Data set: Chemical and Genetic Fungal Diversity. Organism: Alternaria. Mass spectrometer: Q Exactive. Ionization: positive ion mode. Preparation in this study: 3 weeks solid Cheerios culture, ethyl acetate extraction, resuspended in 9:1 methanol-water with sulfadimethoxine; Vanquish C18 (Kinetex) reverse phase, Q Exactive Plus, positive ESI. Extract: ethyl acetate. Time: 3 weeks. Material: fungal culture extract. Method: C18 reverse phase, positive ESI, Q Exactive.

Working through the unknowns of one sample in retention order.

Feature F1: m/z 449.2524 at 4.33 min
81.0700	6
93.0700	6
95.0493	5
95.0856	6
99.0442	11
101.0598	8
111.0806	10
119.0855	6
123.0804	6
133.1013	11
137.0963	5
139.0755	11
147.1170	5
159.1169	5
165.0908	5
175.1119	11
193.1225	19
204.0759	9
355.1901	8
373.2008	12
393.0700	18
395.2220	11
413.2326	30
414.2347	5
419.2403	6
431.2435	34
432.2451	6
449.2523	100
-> Mass differences fit 2 H2O to 413.2326, 3 H2O to 395.2220. Fragments with one fitting formula: 159.1169 C12H15+, 147.1170 C11H15+, 137.0963 C9H13O+, 133.1013 C10H13+, 123.0804 C8H11O+, 119.0855 C9H11+, 111.0806 C7H11O+, 101.0598 C5H9O2+, 99.0442 C5H7O2+, 95.0856 C7H11+, 95.0493 C6H7O+, 93.0700 C7H9+, 81.0700 C6H9+. Ranked ion formulas (unconfirmed): C24H34N4NaO3+ (score 0.09, explains 90%). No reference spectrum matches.

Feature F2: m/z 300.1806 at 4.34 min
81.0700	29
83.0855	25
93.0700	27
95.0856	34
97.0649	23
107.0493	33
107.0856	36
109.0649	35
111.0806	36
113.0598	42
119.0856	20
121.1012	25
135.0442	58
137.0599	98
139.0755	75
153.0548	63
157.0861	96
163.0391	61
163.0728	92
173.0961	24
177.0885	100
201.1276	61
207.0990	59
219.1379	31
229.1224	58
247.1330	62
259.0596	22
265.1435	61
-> Likely formula C15H22O5 ([M+NH4]+, ion C15H26NO5+). (p = 1.00).
Peak assignments: 81.0700 C6H9+; 83.0855 C6H11+; 93.0700 C7H9+; 95.0856 C7H11+; 97.0649 C6H9O+; 107.0493 C7H7O+; 107.0856 C8H11+; 109.0649 C7H9O+; 111.0806 C7H11O+; 113.0598 C6H9O2+; 119.0856 C9H11+; 135.0442 C8H7O2+; 137.0599 C8H9O2+; 139.0755 C8H11O2+; 153.0548 C8H9O3+; 157.0861 C8H13O3+; 163.0391 C9H7O3+; 173.0961 C12H13O+; 201.1276 C14H17O+ (loss of CH9NO4); 219.1379 C14H19O2+ (loss of CH7NO3); 229.1224 C15H17O2+ (loss of H9NO3); 247.1330 C15H19O3+ (loss of 2 H2O + NH3); 265.1435 C15H21O4+ (loss of H2O + NH3)

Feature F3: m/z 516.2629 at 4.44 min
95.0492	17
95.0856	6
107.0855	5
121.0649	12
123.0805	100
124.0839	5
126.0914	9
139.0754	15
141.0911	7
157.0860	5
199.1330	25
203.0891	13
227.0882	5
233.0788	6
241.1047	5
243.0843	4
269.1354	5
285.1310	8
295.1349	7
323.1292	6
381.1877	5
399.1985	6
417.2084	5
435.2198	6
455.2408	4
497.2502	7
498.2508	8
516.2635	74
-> Fragments with one fitting formula: 157.0860 C8H13O3+, 141.0911 C8H13O2+, 126.0914 C7H12NO+, 123.0805 C8H11O+, 121.0649 C8H9O+, 107.0855 C8H11+, 95.0856 C7H11+, 95.0492 C6H7O+. No formula scored well. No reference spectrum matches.

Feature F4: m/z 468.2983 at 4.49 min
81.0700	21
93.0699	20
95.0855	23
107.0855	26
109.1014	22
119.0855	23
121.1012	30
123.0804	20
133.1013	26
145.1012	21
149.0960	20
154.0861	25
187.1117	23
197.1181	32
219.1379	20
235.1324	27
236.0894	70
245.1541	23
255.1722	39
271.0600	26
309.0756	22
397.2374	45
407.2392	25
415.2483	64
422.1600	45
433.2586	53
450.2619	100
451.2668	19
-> Fragments with one fitting formula: 149.0960 C10H13O+, 145.1012 C11H13+, 133.1013 C10H13+, 123.0804 C8H11O+, 119.0855 C9H11+, 109.1014 C8H13+, 107.0855 C8H11+, 95.0855 C7H11+, 93.0699 C7H9+, 81.0700 C6H9+. No formula scored well. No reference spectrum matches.

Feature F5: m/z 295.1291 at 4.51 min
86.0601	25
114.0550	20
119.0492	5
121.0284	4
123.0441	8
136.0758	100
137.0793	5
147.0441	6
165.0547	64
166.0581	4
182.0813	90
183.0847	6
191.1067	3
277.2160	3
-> Tentatively CC(=O)NC(C)C(=O)NC(Cc1ccc(O)cc1)C(=O)O or a related isomer (C14H18N2O5, [M+H]+). Class: Carboxylic acids and derivatives. (p = 0.60).
Structure candidates for C14H18N2O5 [M+H]+, most likely first: CC(=O)NC(C)C(=O)NC(Cc1ccc(O)cc1)C(=O)O 0.60; other 0.40
Peak assignments: 86.0601 C4H8NO+; 114.0550 C5H8NO2+; 119.0492 C8H7O+; 123.0441 C7H7O2+; 136.0758 C8H10NO+; 147.0441 C9H7O2+; 165.0547 C9H9O3+; 182.0813 C9H12NO3+

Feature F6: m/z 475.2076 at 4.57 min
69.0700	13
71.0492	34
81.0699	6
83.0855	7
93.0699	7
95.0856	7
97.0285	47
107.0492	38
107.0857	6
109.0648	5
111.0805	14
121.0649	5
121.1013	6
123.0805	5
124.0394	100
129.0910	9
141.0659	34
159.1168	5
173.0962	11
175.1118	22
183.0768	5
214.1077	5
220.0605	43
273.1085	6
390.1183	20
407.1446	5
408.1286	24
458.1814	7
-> Tentative composition C24H31N2O8+. (p = 0.64).
Peak assignments: 69.0700 C5H9+; 71.0492 C4H7O+; 81.0699 C6H9+; 83.0855 C6H11+; 93.0699 C7H9+; 95.0856 C7H11+; 97.0285 C5H5O2+; 107.0492 C7H7O+; 107.0857 C8H11+; 109.0648 C7H9O+; 111.0805 C7H11O+; 121.0649 C8H9O+; 123.0805 C8H11O+; 124.0394 C6H6NO2+; 129.0910 C7H13O2+; 141.0659 C6H9N2O2+; 159.1168 C12H15+; 173.0962 C12H13O+; 175.1118 C12H15O+; 183.0768 C8H11N2O3+; 214.1077 C10H16NO4+; 220.0605 C11H10NO4+; 273.1085 C11H17N2O6+; 390.1183 C19H20NO8+ (loss of C5H11N); 407.1446 C19H23N2O8+ (loss of C5H8); 458.1814 C24H28NO8+ (loss of NH3)

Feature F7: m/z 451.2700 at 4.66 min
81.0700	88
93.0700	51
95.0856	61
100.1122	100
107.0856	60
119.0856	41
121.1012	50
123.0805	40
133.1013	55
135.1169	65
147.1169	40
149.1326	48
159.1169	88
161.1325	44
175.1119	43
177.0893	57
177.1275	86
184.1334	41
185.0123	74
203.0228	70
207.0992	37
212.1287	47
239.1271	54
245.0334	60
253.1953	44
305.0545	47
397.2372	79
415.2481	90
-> Tentative composition C25H39O7+. (p = 0.61).
Peak assignments: 81.0700 C6H9+; 93.0700 C7H9+; 95.0856 C7H11+; 107.0856 C8H11+; 119.0856 C9H11+; 123.0805 C8H11O+; 133.1013 C10H13+; 135.1169 C10H15+; 147.1169 C11H15+; 149.1326 C11H17+; 159.1169 C12H15+; 161.1325 C12H17+; 175.1119 C12H15O+; 177.1275 C12H17O+; 239.1271 C13H19O4+; 253.1953 C19H25+; 397.2372 C25H33O4+ (loss of 3 H2O); 415.2481 C25H35O5+ (loss of 2 H2O)

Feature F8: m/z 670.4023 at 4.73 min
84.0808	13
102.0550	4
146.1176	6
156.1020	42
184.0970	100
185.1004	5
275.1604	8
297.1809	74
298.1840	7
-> Fragments with one fitting formula: 156.1020 C8H14NO2+, 146.1176 C7H16NO2+, 84.0808 C5H10N+. No formula scored well. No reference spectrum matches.
